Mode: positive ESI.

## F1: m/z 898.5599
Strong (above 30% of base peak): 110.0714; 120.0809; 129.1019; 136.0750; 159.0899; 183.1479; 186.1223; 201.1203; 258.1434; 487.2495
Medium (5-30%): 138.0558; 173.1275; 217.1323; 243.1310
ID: By mass alone: 138.0558 C7H8NO2+. No confident formula. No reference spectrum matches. Observed at 6.8 min.

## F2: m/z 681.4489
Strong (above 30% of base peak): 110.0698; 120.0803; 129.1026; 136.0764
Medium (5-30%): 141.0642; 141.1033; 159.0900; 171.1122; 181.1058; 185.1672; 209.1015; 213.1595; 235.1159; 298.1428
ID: By mass alone: 136.0764 C8H10NO+. No confident formula. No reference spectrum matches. Observed at 6.8 min.

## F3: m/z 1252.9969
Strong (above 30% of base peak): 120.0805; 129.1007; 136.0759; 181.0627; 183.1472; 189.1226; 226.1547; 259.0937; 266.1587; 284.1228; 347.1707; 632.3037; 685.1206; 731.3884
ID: No confident formula. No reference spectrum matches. Observed at 6.9 min.

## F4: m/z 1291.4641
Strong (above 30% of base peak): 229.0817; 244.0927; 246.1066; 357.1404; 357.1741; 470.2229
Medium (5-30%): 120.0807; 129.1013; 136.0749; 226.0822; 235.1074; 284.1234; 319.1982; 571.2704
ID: No confident formula. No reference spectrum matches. Observed at 7.0 min.

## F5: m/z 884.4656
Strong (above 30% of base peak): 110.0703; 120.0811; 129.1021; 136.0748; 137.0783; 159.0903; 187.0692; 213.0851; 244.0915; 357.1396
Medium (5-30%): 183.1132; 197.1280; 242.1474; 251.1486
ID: No confident formula. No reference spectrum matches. Observed at 7.0 min.

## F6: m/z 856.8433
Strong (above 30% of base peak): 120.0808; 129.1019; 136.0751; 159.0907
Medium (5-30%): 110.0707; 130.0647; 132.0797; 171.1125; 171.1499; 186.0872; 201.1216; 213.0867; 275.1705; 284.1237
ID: By mass alone: 171.1499 C9H19N2O+, 130.0647 C9H8N+. No confident formula. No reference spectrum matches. Observed at 7.0 min.

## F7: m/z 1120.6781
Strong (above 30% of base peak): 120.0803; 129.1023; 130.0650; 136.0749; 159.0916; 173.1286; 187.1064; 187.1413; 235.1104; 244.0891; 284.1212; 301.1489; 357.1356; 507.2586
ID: By mass alone: 130.0650 C9H8N+. No confident formula. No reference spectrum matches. Observed at 7.1 min.

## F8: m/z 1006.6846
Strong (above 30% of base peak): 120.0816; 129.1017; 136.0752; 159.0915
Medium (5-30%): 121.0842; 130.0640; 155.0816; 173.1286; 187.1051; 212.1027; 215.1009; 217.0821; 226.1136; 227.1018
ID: No confident formula. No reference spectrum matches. Observed at 7.1 min.

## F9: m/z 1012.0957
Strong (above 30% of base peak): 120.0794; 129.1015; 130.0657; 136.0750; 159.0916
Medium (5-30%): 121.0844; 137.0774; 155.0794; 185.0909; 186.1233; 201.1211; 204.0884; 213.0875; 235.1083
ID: By mass alone: 130.0657 C9H8N+. No confident formula. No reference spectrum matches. Observed at 7.1 min.

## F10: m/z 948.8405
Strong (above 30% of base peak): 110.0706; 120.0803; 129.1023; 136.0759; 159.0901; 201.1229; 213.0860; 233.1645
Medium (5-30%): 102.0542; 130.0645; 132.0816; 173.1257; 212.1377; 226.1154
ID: By mass alone: 132.0816 C9H10N+, 130.0645 C9H8N+, 102.0542 C4H8NO2+. No confident formula. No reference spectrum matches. Observed at 7.1 min.

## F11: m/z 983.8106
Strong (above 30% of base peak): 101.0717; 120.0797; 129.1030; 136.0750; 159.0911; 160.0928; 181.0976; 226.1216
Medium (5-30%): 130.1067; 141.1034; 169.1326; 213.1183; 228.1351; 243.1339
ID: By mass alone: 101.0717 C4H9N2O+. No confident formula. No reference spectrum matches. Observed at 7.2 min.

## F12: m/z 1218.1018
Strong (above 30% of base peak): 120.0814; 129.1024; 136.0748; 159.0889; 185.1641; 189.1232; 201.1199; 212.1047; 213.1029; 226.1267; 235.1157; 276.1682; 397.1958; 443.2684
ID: No confident formula. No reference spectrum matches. Observed at 7.2 min.

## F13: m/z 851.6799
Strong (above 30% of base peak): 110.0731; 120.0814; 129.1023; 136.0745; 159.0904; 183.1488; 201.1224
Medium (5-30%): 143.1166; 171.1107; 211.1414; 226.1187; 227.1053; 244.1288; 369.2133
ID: No confident formula. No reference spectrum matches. Observed at 7.3 min.

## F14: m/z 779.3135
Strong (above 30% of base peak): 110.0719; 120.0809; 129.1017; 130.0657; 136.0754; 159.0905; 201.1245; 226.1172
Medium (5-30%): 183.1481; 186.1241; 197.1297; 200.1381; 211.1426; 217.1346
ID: By mass alone: 130.0657 C9H8N+. No confident formula. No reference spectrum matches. Observed at 7.3 min.

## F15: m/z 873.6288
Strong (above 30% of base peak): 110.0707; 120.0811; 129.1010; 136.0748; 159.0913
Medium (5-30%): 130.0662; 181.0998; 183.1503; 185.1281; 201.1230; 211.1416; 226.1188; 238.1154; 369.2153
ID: No confident formula. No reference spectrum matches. Observed at 7.3 min.

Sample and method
Species: Homo sapiens
Acquired on: maXis
Method: aqueous extract, maXis
Material: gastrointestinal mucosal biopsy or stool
Dataset: Human dataset
Repository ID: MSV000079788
